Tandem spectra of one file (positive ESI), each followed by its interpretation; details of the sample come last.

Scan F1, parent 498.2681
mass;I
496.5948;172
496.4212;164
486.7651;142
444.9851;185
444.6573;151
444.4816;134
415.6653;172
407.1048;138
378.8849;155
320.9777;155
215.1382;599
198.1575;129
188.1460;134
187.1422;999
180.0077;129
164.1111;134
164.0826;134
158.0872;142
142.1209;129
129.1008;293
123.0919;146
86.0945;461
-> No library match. No formula scored well. RT = 223 s

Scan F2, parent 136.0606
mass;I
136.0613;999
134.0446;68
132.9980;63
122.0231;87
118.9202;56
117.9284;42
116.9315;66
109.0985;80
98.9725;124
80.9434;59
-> Ion formula probably C5H6N5+. This scan alone may not settle the call. RT = 66 s

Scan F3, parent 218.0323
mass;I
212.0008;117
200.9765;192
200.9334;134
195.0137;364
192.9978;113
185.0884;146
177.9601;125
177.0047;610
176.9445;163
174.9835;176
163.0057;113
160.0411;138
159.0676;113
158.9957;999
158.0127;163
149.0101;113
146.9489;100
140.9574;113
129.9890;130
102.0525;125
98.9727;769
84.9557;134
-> Ion formula probably C7H9ClN3O3+. RT = 181 s

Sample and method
Species: Mus musculus
MS platform: maXis
Sample metadata: health: autism spectrum disorder model
Study: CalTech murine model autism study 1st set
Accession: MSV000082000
